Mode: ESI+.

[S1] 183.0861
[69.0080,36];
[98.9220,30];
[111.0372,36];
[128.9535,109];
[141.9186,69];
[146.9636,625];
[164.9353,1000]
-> Best ion formula, uncertain: C6H15O6+. A better scan would help confirm this. Much of the strong signal is not assigned to this ion. Retention time: 1014 s. Collision energy 35.

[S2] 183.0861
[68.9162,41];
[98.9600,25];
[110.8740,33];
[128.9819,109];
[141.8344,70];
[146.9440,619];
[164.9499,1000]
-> Best ion formula, uncertain: C6H15O6+. A better scan would help confirm this. Much of the strong signal is not assigned to this ion. Retention time: 1018 s. Collision energy 35.

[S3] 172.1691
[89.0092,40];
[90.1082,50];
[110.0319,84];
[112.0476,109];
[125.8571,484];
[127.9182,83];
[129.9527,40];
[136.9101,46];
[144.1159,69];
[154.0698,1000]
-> Best ion formula, uncertain: C10H22NO+. A better scan would help confirm this. Much of the strong signal is not assigned to this ion. Retention time: 1024 s. Collision energy 35.

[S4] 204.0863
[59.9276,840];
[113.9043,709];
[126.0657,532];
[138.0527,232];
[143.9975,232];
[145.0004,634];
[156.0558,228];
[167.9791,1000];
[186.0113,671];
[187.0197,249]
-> No confident formula. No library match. Retention time: 1026 s. Collision energy 35.

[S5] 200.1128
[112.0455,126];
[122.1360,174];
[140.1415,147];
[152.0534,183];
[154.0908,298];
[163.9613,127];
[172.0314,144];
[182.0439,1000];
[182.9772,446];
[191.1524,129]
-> Best ion formula, uncertain: C6H18NO6+. This ion alone may not settle the call. Much of the strong signal is not assigned to this ion. Retention time: 1033 s. Collision energy 35.

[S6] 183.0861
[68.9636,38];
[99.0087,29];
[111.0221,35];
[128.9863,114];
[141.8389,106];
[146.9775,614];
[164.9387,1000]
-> Best ion formula, uncertain: C6H15O6+. Much of the strong signal is not assigned to this ion. Retention time: 1042 s. Collision energy 35.

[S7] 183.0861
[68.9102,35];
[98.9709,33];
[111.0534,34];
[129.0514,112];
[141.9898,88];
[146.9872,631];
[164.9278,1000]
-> Best ion formula, uncertain: C6H15O6+. Much of the strong signal is not assigned to this ion. Retention time: 1046 s. Collision energy 35.

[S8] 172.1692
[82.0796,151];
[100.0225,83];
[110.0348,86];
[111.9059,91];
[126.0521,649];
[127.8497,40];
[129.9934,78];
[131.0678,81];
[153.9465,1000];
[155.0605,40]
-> Best ion formula, uncertain: C10H22NO+. Much of the strong signal is not assigned to this ion. Retention time: 1046 s. Collision energy 35.

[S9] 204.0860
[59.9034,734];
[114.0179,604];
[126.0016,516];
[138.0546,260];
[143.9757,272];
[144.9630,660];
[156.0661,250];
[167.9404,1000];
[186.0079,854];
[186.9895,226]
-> No confident formula. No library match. Retention time: 1052 s. Collision energy 35.

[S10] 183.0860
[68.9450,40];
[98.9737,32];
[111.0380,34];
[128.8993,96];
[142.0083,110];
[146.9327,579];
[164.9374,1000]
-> Reads as siloxane background ion. A better scan would help confirm this. Confidence 0.93. Retention time: 1070 s. Collision energy 35.

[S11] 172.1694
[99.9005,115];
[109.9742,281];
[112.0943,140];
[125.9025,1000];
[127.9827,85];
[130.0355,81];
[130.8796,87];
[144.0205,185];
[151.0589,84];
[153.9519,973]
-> Best ion formula, uncertain: C10H22NO+. Much of the strong signal is not assigned to this ion. Retention time: 1075 s. Collision energy 35.

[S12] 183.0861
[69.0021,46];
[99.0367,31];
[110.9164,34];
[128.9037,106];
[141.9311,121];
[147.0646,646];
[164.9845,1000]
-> Reads as siloxane background ion. Confidence 0.95. Retention time: 1077 s. Collision energy 35.

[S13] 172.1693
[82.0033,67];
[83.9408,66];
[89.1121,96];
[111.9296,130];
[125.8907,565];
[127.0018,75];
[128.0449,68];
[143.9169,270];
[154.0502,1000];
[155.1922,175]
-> Best ion formula, uncertain: C10H22NO+. A better scan would help confirm this. Much of the strong signal is not assigned to this ion. Retention time: 1078 s. Collision energy 35.

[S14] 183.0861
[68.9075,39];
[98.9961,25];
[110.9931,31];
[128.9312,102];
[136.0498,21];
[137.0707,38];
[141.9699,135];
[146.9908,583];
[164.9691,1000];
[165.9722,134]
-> Best ion formula, uncertain: C6H15O6+. Much of the strong signal is not assigned to this ion. Retention time: 1105 s. Collision energy 35.

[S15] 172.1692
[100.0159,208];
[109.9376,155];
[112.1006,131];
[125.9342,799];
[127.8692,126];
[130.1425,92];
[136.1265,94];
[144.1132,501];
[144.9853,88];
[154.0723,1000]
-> Best ion formula, uncertain: C10H22NO+. A better scan would help confirm this. Much of the strong signal is not assigned to this ion. Retention time: 1119 s. Collision energy 35.

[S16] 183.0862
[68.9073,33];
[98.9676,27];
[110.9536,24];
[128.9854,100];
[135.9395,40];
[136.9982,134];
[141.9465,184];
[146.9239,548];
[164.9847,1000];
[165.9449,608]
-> Best ion formula, uncertain: C6H15O6+. Much of the strong signal is not assigned to this ion. Retention time: 1126 s. Collision energy 35.

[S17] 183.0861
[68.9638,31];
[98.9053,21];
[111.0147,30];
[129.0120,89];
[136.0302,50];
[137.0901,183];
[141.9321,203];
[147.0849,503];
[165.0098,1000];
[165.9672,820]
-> Best ion formula, uncertain: C6H15O6+. A better scan would help confirm this. Much of the strong signal is not assigned to this ion. Retention time: 1130 s. Collision energy 35.

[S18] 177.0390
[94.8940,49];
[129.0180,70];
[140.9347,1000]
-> Best ion formula, uncertain: C6H9O6+. Much of the strong signal is not assigned to this ion. Retention time: 1140 s. Collision energy 35.

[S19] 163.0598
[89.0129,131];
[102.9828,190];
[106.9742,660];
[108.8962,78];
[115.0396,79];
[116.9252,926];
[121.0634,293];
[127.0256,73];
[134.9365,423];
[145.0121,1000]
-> Best ion formula, uncertain: C6H11O5+. Much of the strong signal is not assigned to this ion. Retention time: 1148 s. Collision energy 35.

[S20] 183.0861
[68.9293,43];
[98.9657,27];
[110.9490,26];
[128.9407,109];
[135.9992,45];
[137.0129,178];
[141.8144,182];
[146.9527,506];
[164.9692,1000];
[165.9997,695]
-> Best ion formula, uncertain: C6H15O6+. Much of the strong signal is not assigned to this ion. Retention time: 1154 s. Collision energy 35.

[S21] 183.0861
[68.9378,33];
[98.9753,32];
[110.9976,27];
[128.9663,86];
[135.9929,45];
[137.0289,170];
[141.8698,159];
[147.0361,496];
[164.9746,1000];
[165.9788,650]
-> Best ion formula, uncertain: C6H15O6+. Much of the strong signal is not assigned to this ion. Retention time: 1158 s. Collision energy 35.

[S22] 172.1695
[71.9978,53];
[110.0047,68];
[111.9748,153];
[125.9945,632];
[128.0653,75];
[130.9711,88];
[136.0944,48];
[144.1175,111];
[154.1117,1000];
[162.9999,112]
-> Best ion formula, uncertain: C10H22NO+. Much of the strong signal is not assigned to this ion. Retention time: 1163 s. Collision energy 35.

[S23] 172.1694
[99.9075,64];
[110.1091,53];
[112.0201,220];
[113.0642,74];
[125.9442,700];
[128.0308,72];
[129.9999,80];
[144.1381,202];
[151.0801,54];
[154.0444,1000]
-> Best ion formula, uncertain: C10H22NO+. A better scan would help confirm this. Much of the strong signal is not assigned to this ion. Retention time: 1165 s. Collision energy 35.

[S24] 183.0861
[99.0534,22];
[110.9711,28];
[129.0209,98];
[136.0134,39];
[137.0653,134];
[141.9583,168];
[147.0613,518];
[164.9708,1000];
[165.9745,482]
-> Best ion formula, uncertain: C6H15O6+. Much of the strong signal is not assigned to this ion. Retention time: 1187 s. Collision energy 35.

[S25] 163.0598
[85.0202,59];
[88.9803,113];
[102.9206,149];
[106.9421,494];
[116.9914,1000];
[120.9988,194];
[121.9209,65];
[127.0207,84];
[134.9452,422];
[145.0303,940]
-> Best ion formula, uncertain: C6H11O5+. Much of the strong signal is not assigned to this ion. Retention time: 1195 s. Collision energy 35.

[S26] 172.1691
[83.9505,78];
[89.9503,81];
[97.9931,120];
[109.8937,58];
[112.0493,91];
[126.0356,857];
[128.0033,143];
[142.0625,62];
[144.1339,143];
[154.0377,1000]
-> Best ion formula, uncertain: C10H22NO+. A better scan would help confirm this. Much of the strong signal is not assigned to this ion. Retention time: 1205 s. Collision energy 35.

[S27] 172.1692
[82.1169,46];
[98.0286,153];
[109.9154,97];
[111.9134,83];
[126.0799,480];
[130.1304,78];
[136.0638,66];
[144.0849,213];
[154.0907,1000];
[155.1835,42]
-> Best ion formula, uncertain: C10H22NO+. Much of the strong signal is not assigned to this ion. Retention time: 1207 s. Collision energy 35.

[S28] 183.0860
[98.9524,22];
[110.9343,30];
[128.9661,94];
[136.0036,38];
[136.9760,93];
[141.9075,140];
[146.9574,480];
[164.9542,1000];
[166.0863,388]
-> Best ion formula, uncertain: C6H15O6+. Much of the strong signal is not assigned to this ion. Retention time: 1213 s. Collision energy 35.

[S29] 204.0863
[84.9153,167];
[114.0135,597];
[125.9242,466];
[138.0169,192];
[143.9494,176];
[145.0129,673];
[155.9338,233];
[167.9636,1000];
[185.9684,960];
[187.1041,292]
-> Neutral losses: C3H9N to 145.0129. No confident formula. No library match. Retention time: 1226 s. Collision energy 35.

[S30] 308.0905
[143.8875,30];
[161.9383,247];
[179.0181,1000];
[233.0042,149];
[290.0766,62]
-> Ranked ion formulas (unconfirmed): C10H18N3O6S+, score 0.26; C11H19NO7P+, score 0.10. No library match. Retention time: 1243 s. Collision energy 35.

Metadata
Listed for the study as a whole: Petroselinum crispum, blank sample
Mass spectrometer: LTQ-FT (Thermo Fisher Scientific)
Sample metadata: cultivar: Paramount; organism: Petroselinum crispum; tissue: shoot
Project: LC-MS analysis of parsley
